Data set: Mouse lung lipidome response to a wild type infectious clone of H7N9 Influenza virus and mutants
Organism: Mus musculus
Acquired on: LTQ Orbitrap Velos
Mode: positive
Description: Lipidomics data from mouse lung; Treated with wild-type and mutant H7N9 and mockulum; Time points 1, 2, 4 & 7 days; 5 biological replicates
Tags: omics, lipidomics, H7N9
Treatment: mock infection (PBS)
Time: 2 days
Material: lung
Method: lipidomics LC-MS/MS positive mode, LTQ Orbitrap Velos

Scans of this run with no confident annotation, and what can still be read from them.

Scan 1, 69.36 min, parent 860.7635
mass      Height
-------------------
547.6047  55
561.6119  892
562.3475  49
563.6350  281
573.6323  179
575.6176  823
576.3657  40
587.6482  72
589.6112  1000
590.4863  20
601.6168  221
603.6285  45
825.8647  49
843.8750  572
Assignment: Ion formula probably C54H102NO6+.

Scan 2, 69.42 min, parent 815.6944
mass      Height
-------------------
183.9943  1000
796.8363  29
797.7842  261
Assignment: The ion is C47H96N2O6P+.

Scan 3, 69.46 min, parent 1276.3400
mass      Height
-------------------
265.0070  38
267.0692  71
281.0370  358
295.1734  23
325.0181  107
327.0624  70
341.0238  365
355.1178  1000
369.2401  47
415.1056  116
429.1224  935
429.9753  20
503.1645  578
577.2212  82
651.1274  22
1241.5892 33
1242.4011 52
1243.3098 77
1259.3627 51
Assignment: Reads as siloxane background ion. A better scan would help confirm this.

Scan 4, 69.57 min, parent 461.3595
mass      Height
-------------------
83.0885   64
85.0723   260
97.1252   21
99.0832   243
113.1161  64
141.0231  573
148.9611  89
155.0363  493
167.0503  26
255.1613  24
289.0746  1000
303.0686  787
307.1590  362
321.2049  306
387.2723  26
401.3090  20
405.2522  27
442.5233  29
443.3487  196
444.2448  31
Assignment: The ion is C29H49O4+. A better scan would help confirm this. Much of the strong signal is not assigned to this ion.

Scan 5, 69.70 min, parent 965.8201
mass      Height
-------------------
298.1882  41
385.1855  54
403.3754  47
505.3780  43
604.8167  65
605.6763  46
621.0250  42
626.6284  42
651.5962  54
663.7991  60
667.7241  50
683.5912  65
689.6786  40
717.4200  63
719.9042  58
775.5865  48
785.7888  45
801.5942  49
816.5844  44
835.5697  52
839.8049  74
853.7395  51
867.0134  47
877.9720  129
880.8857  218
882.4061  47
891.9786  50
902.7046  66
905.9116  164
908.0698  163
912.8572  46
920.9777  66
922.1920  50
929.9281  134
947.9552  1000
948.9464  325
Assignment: Ion formula probably C61H109N2O6+. Another ion of the same compound would help confirm this.

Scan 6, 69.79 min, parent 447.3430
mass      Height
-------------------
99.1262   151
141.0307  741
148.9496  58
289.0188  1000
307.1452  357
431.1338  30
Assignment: Ion formula probably C28H47O4+. A better scan would help confirm this. Much of the strong signal is not assigned to this ion.

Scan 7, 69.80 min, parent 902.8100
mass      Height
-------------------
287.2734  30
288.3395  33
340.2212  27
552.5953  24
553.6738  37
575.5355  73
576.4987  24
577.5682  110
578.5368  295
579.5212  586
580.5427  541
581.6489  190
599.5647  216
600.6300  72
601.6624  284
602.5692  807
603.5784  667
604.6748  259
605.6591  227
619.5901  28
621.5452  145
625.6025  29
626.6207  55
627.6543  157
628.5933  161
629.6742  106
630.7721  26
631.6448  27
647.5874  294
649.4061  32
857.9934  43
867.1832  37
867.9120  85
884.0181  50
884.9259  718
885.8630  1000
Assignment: Ion formula probably C57H108NO6+.

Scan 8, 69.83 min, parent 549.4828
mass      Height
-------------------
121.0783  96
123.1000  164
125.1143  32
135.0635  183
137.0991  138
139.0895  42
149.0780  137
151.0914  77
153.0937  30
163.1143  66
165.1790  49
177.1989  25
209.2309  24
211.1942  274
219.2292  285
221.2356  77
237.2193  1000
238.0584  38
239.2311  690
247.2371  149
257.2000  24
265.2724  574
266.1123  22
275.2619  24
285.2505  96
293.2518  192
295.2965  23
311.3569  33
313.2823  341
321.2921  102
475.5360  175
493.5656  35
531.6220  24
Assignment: The ion is C35H65O4+. A better scan would help confirm this.
